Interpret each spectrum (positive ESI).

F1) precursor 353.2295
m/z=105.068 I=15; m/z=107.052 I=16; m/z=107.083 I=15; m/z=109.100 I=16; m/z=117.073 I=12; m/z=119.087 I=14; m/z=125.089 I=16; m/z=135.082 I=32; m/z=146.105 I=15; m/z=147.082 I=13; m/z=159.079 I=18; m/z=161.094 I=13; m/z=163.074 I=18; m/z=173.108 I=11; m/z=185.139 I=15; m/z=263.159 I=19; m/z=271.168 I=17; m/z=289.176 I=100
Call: Tentative composition C20H33O5+. Estimated probability 0.52. Eluted at 5.2 min.
Peak formulas, by exact mass: 105.068 C8H9+; 109.100 C8H13+; 147.082 C10H11O+; 159.079 C11H11O+; 163.074 C10H11O2+; 271.168 C18H23O2+ (C2H10O3 lost); 289.176 C18H25O3+ (C2H8O2 lost)

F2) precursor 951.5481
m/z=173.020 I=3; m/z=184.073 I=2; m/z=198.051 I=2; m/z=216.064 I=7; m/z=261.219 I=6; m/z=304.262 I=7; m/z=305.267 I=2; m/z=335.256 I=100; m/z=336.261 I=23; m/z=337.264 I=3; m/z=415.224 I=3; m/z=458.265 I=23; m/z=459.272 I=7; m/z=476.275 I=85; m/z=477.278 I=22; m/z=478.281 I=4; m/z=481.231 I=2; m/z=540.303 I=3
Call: Likely the lipid LPE 18:3 (C23H42NO7P, [2M+H]+). Another ion of the same compound would help confirm this. Estimated probability 0.76. Eluted at 5.5 min.
Peak formulas, by exact mass: 261.219 C18H29O+; 304.262 C20H34NO+

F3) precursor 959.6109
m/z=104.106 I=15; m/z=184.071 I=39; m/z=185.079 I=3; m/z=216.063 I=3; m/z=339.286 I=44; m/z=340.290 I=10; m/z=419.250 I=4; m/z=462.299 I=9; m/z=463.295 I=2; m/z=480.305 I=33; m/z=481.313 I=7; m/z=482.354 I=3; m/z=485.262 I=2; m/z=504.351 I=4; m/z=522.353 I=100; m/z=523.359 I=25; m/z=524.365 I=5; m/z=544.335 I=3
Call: Tentative composition C46H93N2O14P2+. Likely class: Glycerophospholipids. Estimated probability 0.76. Eluted at 6.0 min.
Peak formulas, by exact mass: 104.106 C5H14NO+; 184.071 C5H15NO4P+; 339.286 C21H39O3+

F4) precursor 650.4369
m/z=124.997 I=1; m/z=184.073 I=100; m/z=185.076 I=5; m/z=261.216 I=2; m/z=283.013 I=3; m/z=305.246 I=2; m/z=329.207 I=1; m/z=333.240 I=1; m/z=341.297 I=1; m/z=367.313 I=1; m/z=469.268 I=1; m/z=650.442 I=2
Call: Tentatively the lipid PC 25:1;O (C33H64NO9P, [M+H]+). Estimated probability 0.54. Eluted at 6.8 min.
Peak formulas, by exact mass: 184.073 C5H15NO4P+; 650.442 C33H65NO9P+ precursor

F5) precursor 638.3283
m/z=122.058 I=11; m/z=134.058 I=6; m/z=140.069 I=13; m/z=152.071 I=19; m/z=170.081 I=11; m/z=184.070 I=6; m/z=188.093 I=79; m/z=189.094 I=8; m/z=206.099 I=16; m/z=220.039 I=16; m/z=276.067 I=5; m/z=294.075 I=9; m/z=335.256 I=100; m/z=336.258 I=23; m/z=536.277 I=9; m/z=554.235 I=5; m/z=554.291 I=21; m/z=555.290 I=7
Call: [M+H]+ of C29H52NO12P; a weak lead is Hexosyl LPE 18:3, CCC=CCC=CCC=CCCCCCCCC(=O)OC(CO)COP(=O)(O)OCCNC1OC(CO)C(O)C(O)C1O or something close to it. Likely class: Glycerophospholipids. Estimated probability 0.56. Eluted at 5.4 min.
Candidates for C29H52NO12P [M+H]+, with the chance of each: 0.19 Hexosyl LPE 18:3, CCC=CCC=CCC=CCCCCCCCC(=O)OC(CO)COP(=O)(O)OCCNC1OC(CO)C(O)C(O)C1O; 0.07 CCC=CCC=CCC=CCCCCCCCC(=O)OCC(O)COP(=O)(O)OCCNCC1(O)OCC(O)C(O)C1O (in silico); 0.04 CCC=CCC=CCC=CCCCCCCCC(=O)OC(CO)COP(=O)(O)OCCNCC1(O)OCC(O)C(O)C1O (in silico); 0.70 something else
Peak formulas, by exact mass: 152.071 C8H10NO2+; 170.081 C8H12NO3+; 188.093 C8H14NO4+; 276.067 C17H10NO3+; 335.256 C21H35O3+; 554.235 C23H41NO12P+ (C6H12 lost); 555.290 C25H48O11P+ (C4H5NO lost)

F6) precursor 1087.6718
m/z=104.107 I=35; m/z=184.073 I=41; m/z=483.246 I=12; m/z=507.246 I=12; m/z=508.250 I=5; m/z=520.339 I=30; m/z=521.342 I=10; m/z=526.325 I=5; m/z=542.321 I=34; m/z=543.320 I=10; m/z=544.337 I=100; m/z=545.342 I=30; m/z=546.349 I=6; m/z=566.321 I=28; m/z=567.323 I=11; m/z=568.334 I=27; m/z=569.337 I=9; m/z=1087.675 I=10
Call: Ion formula C56H101N2O14P2+; adduct and structure open. Some main peaks are unassigned, so the spectrum may be mixed. Eluted at 5.8 min.

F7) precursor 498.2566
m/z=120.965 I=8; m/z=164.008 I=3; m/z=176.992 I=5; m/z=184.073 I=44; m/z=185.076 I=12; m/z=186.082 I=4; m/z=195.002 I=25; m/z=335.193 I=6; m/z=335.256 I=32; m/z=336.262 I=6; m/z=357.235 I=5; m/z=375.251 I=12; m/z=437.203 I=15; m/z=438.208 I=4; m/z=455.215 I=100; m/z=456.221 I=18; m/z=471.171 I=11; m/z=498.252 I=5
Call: Tentatively the lipid LPE 18:3 (C23H42NO7P, [M+Na]+). Estimated probability 0.61. Eluted at 5.5 min.
Peak formulas, by exact mass: 176.992 C3H7NaO5P+; 195.002 C3H9NaO6P+; 335.193 C14H33NaO5P+; 375.251 C21H36NaO4+; 437.203 C21H35NaO6P+ (C2H7NO lost); 455.215 C21H37NaO7P+ (C2H5N lost); 498.252 C23H42NNaO7P+ precursor

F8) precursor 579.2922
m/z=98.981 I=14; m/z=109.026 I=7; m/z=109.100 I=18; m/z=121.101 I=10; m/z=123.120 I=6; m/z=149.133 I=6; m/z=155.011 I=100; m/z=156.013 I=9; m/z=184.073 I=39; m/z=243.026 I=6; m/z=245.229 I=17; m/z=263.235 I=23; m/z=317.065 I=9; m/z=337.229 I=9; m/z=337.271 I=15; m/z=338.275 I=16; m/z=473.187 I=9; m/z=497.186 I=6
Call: Small ions: 149.133 C11H17+, 121.101 C9H13+. Eluted at 5.8 min.

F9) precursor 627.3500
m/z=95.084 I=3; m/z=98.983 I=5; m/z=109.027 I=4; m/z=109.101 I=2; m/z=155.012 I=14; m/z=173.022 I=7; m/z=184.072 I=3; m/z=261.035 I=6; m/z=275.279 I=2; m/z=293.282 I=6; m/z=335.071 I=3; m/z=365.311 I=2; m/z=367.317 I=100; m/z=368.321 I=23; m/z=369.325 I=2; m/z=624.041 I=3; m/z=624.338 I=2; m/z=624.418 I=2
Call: Tentatively the lipid LPI 20:1 (C29H55O12P, [M+H]+). Estimated probability 0.63. Eluted at 6.8 min.
Peak formulas, by exact mass: 98.983 H4O4P+; 261.035 C6H14O9P+; 293.282 C20H37O+; 367.317 C23H43O3+

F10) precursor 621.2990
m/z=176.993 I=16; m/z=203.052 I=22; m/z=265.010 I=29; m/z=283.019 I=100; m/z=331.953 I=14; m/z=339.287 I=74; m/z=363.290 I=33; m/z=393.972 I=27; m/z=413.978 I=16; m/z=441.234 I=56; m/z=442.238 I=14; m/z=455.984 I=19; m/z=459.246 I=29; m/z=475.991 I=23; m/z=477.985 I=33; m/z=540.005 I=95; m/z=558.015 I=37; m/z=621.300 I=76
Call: Tentatively the lipid LPI 18:1 (C27H51O12P, [M+Na]+). Eluted at 6.2 min.

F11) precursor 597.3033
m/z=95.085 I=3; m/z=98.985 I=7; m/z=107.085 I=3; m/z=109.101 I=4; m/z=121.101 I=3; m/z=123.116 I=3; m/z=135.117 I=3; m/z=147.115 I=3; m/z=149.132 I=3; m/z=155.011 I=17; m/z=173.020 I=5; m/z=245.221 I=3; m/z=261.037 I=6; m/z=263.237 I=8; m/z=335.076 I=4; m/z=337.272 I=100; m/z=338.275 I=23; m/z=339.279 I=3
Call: Tentatively the lipid LPI 18:2 (C27H49O12P, [M+H]+). Estimated probability 0.67. Eluted at 5.8 min.
Peak formulas, by exact mass: 98.985 H4O4P+; 173.020 C3H10O6P+; 263.237 C18H31O+; 337.272 C21H37O3+

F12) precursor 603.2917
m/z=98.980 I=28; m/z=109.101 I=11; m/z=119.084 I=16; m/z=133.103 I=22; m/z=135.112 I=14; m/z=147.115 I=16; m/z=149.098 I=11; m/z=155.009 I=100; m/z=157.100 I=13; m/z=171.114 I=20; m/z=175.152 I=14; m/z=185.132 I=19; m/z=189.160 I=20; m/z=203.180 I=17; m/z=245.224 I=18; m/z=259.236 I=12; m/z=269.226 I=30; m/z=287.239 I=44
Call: Tentative composition C29H48O11P+. Estimated probability 0.69. Eluted at 5.9 min.
Peak formulas, by exact mass: 109.101 C8H13+; 119.084 C9H11+; 147.115 C11H15+; 155.009 C3H8O5P+; 157.100 C12H13+; 185.132 C14H17+; 203.180 C15H23+; 245.224 C18H29+; 269.226 C20H29+

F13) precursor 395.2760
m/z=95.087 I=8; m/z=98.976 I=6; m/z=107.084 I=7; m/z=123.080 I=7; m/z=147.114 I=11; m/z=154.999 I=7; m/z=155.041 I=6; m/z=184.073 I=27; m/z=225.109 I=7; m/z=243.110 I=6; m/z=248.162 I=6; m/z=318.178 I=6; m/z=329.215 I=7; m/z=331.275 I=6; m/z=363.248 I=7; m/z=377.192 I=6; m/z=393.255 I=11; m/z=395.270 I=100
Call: Neutral losses: CH4O to 363.248. Small ions: 95.087 C7H11+. Eluted at 6.8 min.

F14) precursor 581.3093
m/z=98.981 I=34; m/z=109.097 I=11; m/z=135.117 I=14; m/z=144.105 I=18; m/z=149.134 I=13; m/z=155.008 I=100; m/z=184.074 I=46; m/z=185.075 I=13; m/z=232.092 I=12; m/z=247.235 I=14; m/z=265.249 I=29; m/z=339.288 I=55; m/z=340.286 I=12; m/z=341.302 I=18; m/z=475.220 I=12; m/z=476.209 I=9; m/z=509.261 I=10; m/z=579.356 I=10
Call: Small ions: 135.117 C10H15+. Eluted at 6.2 min.

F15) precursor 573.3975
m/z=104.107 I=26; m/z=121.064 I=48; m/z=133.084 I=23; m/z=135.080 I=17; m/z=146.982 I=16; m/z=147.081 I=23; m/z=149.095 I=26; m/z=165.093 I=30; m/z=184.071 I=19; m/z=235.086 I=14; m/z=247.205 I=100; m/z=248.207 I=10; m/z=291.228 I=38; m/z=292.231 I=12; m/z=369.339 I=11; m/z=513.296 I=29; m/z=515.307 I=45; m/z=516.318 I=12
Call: Tentative composition C31H57O9+. Estimated probability 0.54. Eluted at 6.5 min.
Candidates for C31H56O9 [M+H]+, with the chance of each: 0.16 CCCCCCCCCc1ccc(OCCOCCOCCOCCOCCOCCOCCOCCO)cc1; 0.84 something else
Peak formulas, by exact mass: 121.064 C8H9O+; 135.080 C9H11O+; 147.081 C10H11O+; 149.095 C10H13O+; 247.205 C17H27O+; 369.339 C23H45O3+

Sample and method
Source given for the study: animalia
Instrument: maXis
Preparation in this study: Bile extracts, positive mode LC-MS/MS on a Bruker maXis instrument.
Material: bile
Method: positive mode LC-MS/MS, maXis
Dataset: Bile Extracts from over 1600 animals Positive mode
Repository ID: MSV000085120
